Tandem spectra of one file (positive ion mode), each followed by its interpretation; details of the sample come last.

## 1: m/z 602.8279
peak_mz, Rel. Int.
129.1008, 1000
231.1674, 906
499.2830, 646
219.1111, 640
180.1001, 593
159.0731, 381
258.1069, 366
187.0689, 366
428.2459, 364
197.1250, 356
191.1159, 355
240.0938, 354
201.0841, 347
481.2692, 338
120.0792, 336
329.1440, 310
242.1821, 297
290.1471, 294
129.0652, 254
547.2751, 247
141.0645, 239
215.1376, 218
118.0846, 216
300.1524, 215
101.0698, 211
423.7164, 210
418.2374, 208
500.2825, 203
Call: By mass alone: 118.0846 C5H12NO2+, 101.0698 C4H9N2O+. No confident formula. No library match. Retention time: 298 s.

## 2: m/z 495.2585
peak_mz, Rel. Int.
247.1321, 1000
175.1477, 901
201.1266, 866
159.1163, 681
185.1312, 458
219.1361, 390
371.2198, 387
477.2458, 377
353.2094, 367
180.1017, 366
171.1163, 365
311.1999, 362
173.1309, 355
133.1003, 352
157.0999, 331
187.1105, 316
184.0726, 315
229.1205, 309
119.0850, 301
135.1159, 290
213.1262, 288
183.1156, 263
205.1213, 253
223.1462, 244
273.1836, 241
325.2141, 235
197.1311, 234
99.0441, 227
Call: Neutral losses: H2O to 477.2458. Candidate ion formulas, none certain: C26H39O9+ (95% of fragment height); C33H35O4+ (95% of fragment height). Under C26H39O9+: fragment formulas: 477.2458 C26H37O8+, 371.2198 C23H31O4+, 353.2094 C23H29O3+, 325.2141 C22H29O2+, 311.1999 C21H27O2+, 273.1836 C18H25O2+, 247.1321 C15H19O3+, 229.1205 C15H17O2+, 223.1462 C17H19+, 219.1361 C14H19O2+, 213.1262 C15H17O+, 205.1213 C13H17O2+, 201.1266 C14H17O+, 197.1311 C15H17+, 187.1105 C13H15O+, 185.1312 C14H17+, 183.1156 C14H15+, 175.1477 C13H19+, 173.1309 C13H17+, 171.1163 C13H15+, 159.1163 C12H15+, 157.0999 C12H13+, 135.1159 C10H15+, 133.1003 C10H13+, 119.0850 C9H11+, 99.0441 C5H7O2+. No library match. Retention time: 306 s.

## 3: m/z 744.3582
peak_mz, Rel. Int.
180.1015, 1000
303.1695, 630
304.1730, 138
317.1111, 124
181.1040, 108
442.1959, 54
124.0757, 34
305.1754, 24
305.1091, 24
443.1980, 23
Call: No confident formula. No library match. Retention time: 312 s.

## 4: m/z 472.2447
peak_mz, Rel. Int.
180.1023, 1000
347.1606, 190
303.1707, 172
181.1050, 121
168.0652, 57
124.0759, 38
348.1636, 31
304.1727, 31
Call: Candidate ion formulas, none certain: C23H39NO7P+ (95% of fragment height). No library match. Retention time: 314 s.

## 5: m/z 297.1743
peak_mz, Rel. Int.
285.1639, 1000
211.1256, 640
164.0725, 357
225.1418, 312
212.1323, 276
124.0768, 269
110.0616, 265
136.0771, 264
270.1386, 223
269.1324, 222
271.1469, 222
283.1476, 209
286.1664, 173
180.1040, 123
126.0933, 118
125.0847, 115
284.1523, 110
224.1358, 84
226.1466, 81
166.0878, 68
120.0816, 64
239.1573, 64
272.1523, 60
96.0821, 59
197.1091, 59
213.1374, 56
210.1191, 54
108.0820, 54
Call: By mass alone: 110.0616 C6H8NO+, 108.0820 C7H10N+, 96.0821 C6H10N+. No confident formula. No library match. Retention time: 320 s.

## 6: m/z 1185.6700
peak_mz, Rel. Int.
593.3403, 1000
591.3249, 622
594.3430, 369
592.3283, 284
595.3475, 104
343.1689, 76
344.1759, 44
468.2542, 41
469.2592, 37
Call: The ion is C66H89N8O12+. Another ion of the same compound would help confirm this. Some main peaks are unassigned, so the spectrum may be mixed. Retention time: 322 s.

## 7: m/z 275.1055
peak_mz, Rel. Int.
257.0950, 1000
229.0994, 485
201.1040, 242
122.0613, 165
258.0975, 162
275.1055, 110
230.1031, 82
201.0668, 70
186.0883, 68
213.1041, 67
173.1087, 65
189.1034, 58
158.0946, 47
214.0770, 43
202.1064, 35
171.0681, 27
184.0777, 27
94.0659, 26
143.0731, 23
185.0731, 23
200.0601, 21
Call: C14H15N2O4+; most likely C14H14N2O4 as [M+H]+. No structure assigned. Retention time: 323 s.

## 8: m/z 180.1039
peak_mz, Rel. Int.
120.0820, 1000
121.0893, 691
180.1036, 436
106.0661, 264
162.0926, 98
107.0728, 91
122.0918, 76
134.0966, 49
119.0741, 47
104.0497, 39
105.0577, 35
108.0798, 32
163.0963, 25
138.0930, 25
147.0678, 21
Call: Best ion formula, uncertain: C10H14NO2+. A better scan would help confirm this. (p = 0.67). Retention time: 325 s.
Peak formulas, by exact mass: 106.0661 = C7H8N+ (C3H6O2 lost); 120.0820 = C8H10N+ (C2H4O2 lost); 134.0966 = C9H12N+ (CH2O2 lost); 162.0926 = C10H12NO+ (H2O lost)

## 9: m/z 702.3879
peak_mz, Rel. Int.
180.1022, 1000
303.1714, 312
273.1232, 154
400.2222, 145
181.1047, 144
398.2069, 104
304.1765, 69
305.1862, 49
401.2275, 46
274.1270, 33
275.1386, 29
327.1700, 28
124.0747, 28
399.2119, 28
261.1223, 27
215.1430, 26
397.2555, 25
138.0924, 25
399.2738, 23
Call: Candidate ion formulas, none certain: C35H60NO11S+ (100% of fragment height); C38H56NO11+ (97% of fragment height). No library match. Retention time: 331 s.

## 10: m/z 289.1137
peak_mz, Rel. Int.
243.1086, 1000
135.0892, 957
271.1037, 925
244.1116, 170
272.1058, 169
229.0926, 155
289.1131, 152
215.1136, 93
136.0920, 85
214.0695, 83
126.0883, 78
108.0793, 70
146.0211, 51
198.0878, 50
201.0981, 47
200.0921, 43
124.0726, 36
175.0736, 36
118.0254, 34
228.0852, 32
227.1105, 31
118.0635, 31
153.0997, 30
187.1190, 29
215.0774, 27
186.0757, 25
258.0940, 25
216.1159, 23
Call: Neutral losses: H2O to 271.1037, CH2O2 to 243.1086, C2H4O2 to 229.0926. No confident formula. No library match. Retention time: 344 s.

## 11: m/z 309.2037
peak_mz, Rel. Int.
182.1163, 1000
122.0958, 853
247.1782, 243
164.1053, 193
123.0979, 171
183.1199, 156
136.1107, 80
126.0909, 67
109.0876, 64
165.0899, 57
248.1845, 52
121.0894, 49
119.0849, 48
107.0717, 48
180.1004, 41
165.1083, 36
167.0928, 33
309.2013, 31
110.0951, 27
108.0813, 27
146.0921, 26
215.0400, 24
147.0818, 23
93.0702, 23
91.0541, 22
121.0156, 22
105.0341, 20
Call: No confident formula. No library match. Retention time: 349 s.

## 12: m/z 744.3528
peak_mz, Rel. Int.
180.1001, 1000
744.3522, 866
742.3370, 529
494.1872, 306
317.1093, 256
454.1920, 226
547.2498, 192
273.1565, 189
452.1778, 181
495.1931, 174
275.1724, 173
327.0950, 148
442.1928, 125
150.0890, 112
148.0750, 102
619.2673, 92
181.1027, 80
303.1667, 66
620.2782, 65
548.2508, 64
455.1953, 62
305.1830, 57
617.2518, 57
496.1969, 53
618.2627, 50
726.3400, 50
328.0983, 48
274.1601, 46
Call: Candidate ion formulas, none certain: C46H50NO8+ (100% of fragment height); C39H54NO13+ (100% of fragment height). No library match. Retention time: 352 s.

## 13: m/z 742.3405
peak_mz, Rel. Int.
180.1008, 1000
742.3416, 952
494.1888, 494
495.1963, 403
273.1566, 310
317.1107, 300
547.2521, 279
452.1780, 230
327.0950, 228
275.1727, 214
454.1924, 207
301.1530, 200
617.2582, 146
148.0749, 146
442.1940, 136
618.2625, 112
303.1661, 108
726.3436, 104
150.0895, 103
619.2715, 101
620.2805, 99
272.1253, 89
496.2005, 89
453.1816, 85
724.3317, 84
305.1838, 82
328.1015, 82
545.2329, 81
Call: Candidate ion formulas, none certain: C46H48NO8+ (100% of fragment height); C39H52NO13+ (100% of fragment height); C34H52N3O15+ (100% of fragment height). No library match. Retention time: 353 s.

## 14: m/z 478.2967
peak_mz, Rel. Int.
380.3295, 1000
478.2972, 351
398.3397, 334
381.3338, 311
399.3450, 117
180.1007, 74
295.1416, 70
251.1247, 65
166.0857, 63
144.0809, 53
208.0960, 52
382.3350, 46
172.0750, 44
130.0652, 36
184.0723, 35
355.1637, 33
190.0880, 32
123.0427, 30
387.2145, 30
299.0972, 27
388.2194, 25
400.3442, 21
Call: Best ion formula, uncertain: C27H44NO4S+. Likely class: Steroids and steroid derivatives. (p = 0.63). Retention time: 355 s.
Peak formulas, by exact mass: 144.0809 = C10H10N+; 166.0857 = C9H12NO2+; 172.0750 = C11H10NO+; 180.1007 = C10H14NO2+; 208.0960 = C11H14NO3+; 251.1247 = C14H19O4+; 380.3295 = C27H42N+ (H2O4S lost); 398.3397 = C27H44NO+ (SO3 lost); 478.2972 = C27H44NO4S+ precursor

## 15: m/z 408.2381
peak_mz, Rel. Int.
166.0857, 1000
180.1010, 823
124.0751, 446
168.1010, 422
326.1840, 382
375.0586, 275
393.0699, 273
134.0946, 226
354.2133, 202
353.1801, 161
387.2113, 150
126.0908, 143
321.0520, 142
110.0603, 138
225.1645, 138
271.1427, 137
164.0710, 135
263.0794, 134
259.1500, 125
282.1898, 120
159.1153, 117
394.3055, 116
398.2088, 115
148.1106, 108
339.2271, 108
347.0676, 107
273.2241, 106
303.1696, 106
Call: Candidate ion formulas, none certain: C22H34NO6+ (77% of fragment height). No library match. Retention time: 359 s.

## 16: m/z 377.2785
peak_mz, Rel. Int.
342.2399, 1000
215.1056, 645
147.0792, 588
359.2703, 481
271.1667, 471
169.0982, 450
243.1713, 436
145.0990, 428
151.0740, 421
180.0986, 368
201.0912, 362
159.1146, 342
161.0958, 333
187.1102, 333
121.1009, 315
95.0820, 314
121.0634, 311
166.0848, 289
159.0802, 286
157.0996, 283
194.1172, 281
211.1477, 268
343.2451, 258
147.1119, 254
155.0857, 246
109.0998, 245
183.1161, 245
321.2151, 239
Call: Best ion formula, uncertain: C22H37N2O3+. A better scan would help confirm this. (p = 0.71). Retention time: 360 s.
Peak formulas, by exact mass: 109.0998 = C8H13+; 121.0634 = C8H9O+; 121.1009 = C9H13+; 145.0990 = C11H13+; 147.0792 = C10H11O+; 147.1119 = C6H15N2O2+; 151.0740 = C9H11O2+; 155.0857 = C12H11+; 157.0996 = C12H13+; 159.0802 = C11H11O+; 159.1146 = C12H15+; 161.0958 = C11H13O+; 166.0848 = C9H12NO2+; 169.0982 = C8H13N2O2+; 183.1161 = C14H15+ (C8H22N2O3 lost); 187.1102 = C13H15O+ (C9H22N2O2 lost); 194.1172 = C11H16NO2+ (C11H21NO lost); 201.0912 = C13H13O2+ (C9H24N2O lost); 321.2151 = C18H29N2O3+ (C4H8 lost); 342.2399 = C22H32NO2+ (H2O + NH3 lost); 359.2703 = C22H35N2O2+ (H2O lost)

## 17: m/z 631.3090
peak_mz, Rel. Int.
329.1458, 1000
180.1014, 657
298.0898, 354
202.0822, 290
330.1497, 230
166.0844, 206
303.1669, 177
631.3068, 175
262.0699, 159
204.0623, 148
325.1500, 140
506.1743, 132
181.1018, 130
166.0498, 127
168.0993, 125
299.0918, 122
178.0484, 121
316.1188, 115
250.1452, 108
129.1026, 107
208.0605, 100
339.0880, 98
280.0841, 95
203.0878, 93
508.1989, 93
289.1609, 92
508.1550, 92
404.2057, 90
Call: C33H44N4NaO7+; most likely C33H44N4O7 as [M+Na]+. No structure assigned. Likely class: Tetrapyrroles and derivatives. Another ion of the same compound would help confirm this. (p = 0.81). Retention time: 363 s.
Peak formulas, by exact mass: 129.1026 = C6H13N2O+; 166.0498 = C8H8NO3+; 180.1014 = C10H14NO2+; 208.0605 = C10H10NO4+; 316.1188 = C17H18NO5+; 508.1989 = C25H31N3NaO7+ (C8H13N lost); 631.3068 = C33H44N4NaO7+ precursor

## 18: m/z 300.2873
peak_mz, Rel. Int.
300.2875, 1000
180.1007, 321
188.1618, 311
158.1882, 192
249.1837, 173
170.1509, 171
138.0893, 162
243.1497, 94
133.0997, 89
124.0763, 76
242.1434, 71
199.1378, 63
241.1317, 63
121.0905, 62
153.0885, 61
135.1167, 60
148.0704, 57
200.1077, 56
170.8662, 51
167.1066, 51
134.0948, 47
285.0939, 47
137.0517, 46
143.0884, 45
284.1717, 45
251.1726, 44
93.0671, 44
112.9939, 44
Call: Best ion formula, uncertain: C18H38NO2+. A better scan would help confirm this. Retention time: 378 s.

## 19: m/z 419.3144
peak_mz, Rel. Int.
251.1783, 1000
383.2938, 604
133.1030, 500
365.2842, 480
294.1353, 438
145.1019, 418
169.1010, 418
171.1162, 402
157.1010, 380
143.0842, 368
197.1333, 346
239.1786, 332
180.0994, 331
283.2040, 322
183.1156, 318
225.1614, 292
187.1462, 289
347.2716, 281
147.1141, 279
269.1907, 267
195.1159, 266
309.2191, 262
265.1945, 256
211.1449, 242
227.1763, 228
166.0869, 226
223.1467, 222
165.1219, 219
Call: The ion is C26H43O4+. A better scan would help confirm this. (p = 0.96). Retention time: 382 s.
Peak formulas, by exact mass: 143.0842 = C11H11+; 145.1019 = C11H13+; 157.1010 = C12H13+; 169.1010 = C13H13+; 171.1162 = C13H15+; 183.1156 = C14H15+; 187.1462 = C14H19+; 195.1159 = C15H15+; 197.1333 = C15H17+; 223.1467 = C17H19+ (C9H24O4 lost); 225.1614 = C17H21+ (C9H22O4 lost); 227.1763 = C17H23+ (C9H20O4 lost); 347.2716 = C26H35+ (H8O4 lost); 365.2842 = C26H37O+ (3 H2O lost); 383.2938 = C26H39O2+ (2 H2O lost)

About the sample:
Listed for the study as a whole: Homo sapiens, Rattus norvegicus
Mass spectrometer: maXis
Preparation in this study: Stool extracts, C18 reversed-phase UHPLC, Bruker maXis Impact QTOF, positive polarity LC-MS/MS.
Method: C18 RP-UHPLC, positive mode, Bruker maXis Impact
Material: stool
Study: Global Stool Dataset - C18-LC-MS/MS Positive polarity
